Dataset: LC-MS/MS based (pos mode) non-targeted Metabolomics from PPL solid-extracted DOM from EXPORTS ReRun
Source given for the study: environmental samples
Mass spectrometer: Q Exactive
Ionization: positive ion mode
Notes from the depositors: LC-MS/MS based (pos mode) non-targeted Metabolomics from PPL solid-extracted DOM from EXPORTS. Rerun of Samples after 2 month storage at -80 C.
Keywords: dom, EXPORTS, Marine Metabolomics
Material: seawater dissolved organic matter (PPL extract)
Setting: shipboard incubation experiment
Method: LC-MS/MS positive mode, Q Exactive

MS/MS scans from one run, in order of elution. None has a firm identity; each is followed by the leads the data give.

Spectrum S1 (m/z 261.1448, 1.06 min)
128.0710 100 C6H10NO2+
170.0810 76 C8H12NO3+ (loss of C3H9NO2)
169.0964 76
84.0448 46 C4H6NO+
114.0916 30 C6H12NO+
60.0450 26 C2H6NO+
74.0969 23 C4H12N+
172.0419 22
126.0554 22 C6H8NO2+
212.9519 22
112.0758 20 C6H10NO+
72.0447 20 C3H6NO+
229.1183 19 C10H17N2O4+ (loss of CH4O)
244.0963 18
98.0604 18 C5H8NO+
132.1014 17 C6H14NO2+
110.0603 17 C6H8NO+
84.9648 16
163.9365 16
86.0599 15 C4H8NO+
70.0658 14 C4H8N+
Assignment: Likely formula C11H20N2O5 ([M+H]+, ion C11H21N2O5+). (p = 0.82)

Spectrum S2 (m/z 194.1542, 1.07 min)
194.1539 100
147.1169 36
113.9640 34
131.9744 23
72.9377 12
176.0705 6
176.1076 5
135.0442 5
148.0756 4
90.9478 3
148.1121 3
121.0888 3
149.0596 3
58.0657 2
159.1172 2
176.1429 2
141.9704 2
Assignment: Ion formula probably C12H20NO+.

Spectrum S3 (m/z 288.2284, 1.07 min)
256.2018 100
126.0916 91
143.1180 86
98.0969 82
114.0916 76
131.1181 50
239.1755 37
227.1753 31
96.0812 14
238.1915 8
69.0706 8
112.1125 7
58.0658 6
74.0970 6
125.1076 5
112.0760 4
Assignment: Precursor loses CH4O to 256.2018. Fragments with one fitting formula: 143.1180 C7H15N2O+, 131.1181 C6H15N2O+, 126.0916 C7H12NO+, 114.0916 C6H12NO+, 112.1125 C7H14N+, 98.0969 C6H12N+, 96.0812 C6H10N+, 74.0970 C4H12N+, 69.0706 C5H9+. No confident formula. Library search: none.

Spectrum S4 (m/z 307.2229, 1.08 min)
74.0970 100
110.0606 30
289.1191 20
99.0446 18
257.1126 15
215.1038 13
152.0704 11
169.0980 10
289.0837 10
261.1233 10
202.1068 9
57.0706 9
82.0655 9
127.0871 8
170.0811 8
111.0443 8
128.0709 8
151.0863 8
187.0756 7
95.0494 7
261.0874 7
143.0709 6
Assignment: Fragments with one fitting formula: 99.0446 C5H7O2+, 95.0494 C6H7O+, 82.0655 C5H8N+, 74.0970 C4H12N+. Candidate ion formulas, none certain: C14H31N2O5+ (score 0.11, explains 46%). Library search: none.

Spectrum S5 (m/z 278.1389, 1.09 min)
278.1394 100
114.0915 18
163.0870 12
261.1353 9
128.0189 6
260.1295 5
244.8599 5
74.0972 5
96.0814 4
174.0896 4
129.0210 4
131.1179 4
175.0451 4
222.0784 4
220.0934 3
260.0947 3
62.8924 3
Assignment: Ion formula probably C15H20NO4+.

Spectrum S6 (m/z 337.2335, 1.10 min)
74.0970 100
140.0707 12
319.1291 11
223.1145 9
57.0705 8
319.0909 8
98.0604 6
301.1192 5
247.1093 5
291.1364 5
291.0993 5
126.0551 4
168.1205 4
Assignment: Fragments with one fitting formula: 98.0604 C5H8NO+, 74.0970 C4H12N+. Candidate ion formulas, none certain: C15H33N2O6+ (score 0.23, explains 44%). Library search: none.

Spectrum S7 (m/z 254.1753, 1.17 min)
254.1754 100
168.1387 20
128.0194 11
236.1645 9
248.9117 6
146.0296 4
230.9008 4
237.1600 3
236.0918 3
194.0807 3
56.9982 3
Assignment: Ion formula probably C14H24NO3+. This scan alone may not settle the call.

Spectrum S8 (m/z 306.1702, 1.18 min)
306.1693 100 precursor
274.1435 16 C16H20NO3+ (loss of CH4O)
96.0810 12 C6H10N+
74.0969 8 C4H12N+
113.9635 5
144.1653 4
299.0017 4
76.0822 4
139.0385 4 C7H7O3+
155.9740 4
54.0101 4
165.1679 4
234.0102 4
Assignment: Ion formula probably C17H24NO4+. (p = 0.51)

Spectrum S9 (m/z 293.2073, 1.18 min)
74.0971 100 C4H12N+
57.0705 10 C4H9+
264.8701 10
160.1331 10 C8H18NO2+
275.1462 8
249.1234 8
126.0553 7 C6H8NO2+
275.1027 6
138.0544 6 C7H8NO2+
287.8881 5
188.0911 4
282.8822 4
Assignment: Ion formula probably C13H29N2O5+. Another ion of the same compound would help confirm this. (p = 0.63)

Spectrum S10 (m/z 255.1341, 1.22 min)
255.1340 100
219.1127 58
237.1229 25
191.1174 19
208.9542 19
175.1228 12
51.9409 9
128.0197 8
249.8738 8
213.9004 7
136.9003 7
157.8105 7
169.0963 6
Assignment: Ion formula probably C12H19N2O4+.

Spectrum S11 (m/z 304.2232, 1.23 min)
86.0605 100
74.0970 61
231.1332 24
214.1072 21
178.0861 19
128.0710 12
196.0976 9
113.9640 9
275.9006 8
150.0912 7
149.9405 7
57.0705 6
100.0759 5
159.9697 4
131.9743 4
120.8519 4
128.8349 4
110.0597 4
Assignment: Fragments with one fitting formula: 128.0710 C6H10NO2+, 100.0759 C5H10NO+, 86.0605 C4H8NO+, 74.0970 C4H12N+, 57.0705 C4H9+. Candidate ion formulas, none certain: C14H30N3O4+ (score 0.25, explains 39%). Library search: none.

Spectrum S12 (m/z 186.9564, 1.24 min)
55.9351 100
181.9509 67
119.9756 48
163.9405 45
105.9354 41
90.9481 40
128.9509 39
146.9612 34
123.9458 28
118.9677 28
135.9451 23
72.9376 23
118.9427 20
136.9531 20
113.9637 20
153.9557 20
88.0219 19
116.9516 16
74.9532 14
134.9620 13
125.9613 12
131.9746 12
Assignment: Likely inorganic or metal-containing ion. (p = 0.80)

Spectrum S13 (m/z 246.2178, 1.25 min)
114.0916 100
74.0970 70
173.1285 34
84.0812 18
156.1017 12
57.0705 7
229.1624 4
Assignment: Fragments with one fitting formula: 173.1285 C8H17N2O2+, 114.0916 C6H12NO+, 84.0812 C5H10N+, 74.0970 C4H12N+, 57.0705 C4H9+. Candidate ion formulas, none certain: C12H28N3O2+ (score 0.47, explains 60%). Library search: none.

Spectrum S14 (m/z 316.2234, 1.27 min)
74.0971 100 C4H12N+
226.1080 31
243.1335 13
220.1960 9
220.1715 9
128.0713 6 C6H10NO2+
57.0706 5 C4H9+
149.9393 5
133.9112 4
100.0758 4 C5H10NO+
Assignment: Likely formula C15H29N3O4 ([M+H]+, ion C15H30N3O4+). This scan alone may not settle the call. (p = 0.78)

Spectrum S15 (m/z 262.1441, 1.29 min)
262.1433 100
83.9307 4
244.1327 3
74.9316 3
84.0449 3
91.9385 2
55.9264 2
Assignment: The ion is C15H20NO3+. This scan alone may not settle the call.

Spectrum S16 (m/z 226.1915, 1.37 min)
226.1913 100 precursor
96.0812 16 C6H10N+
114.0916 16 C6H12NO+
113.1076 6 C6H13N2+
69.0705 3 C5H9+
72.0814 2 C4H10N+
71.0862 2 C5H11+
97.0652 1 C6H9O+
Assignment: Likely formula C12H23N3O ([M+H]+, ion C12H24N3O+). (p = 0.76)

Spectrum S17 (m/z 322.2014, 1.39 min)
322.2015 100 precursor
74.0969 13 C4H12N+
123.1045 6
172.9776 4
83.9306 4
192.1745 3 C13H22N+
156.1025 3 C8H14NO2+
118.8871 3
52.0044 2
Assignment: Likely formula C18H27NO4 ([M+H]+, ion C18H28NO4+). (p = 0.70)

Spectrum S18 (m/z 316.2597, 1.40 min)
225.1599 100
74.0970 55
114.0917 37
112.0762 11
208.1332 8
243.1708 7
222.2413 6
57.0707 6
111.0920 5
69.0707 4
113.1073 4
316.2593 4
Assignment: Fragments with one fitting formula: 114.0917 C6H12NO+, 112.0762 C6H10NO+, 111.0920 C6H11N2+, 74.0970 C4H12N+. Candidate ion formulas, none certain: C16H34N3O3+ (score 0.17, explains 49%). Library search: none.

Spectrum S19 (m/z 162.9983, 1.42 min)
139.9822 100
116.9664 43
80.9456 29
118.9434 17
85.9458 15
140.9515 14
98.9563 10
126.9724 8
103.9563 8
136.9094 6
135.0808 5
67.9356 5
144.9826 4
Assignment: Likely inorganic or metal-containing ion. This scan alone may not settle the call. (p = 0.78)

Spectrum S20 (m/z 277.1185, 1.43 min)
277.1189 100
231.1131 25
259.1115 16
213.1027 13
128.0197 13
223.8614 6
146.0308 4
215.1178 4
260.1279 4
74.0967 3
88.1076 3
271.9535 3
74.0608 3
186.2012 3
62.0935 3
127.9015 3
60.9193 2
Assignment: Likely formula C14H16N2O4 ([M+H]+, ion C14H17N2O4+).

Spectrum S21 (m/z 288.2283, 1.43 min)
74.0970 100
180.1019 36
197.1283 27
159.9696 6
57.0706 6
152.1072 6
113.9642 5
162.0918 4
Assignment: Fragments with one fitting formula: 152.1072 C9H14NO+, 74.0970 C4H12N+. Candidate ion formulas, none certain: C14H30N3O3+ (score 0.20, explains 36%). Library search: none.

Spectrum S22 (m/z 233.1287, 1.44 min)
233.1286 100 precursor
187.1236 15 C12H15N2+ (loss of CH2O2)
189.1388 7 C12H17N2+ (loss of CO2)
111.9687 6
218.7731 6
215.1183 5 C13H15N2O+ (loss of H2O)
209.9795 4
129.9791 3
218.7476 3
114.0918 3 C6H12NO+
205.1340 2 C12H17N2O+ (loss of CO)
Assignment: [M+H]+ of C13H16N2O2; best candidate, uncertain: Pirmagrel, O=C(O)CCCCCc1cccc2cncn12. (p = 0.63).
Chance of each structure for C13H16N2O2 [M+H]+: Pirmagrel, O=C(O)CCCCCc1cccc2cncn12 (0.63); other (0.37)
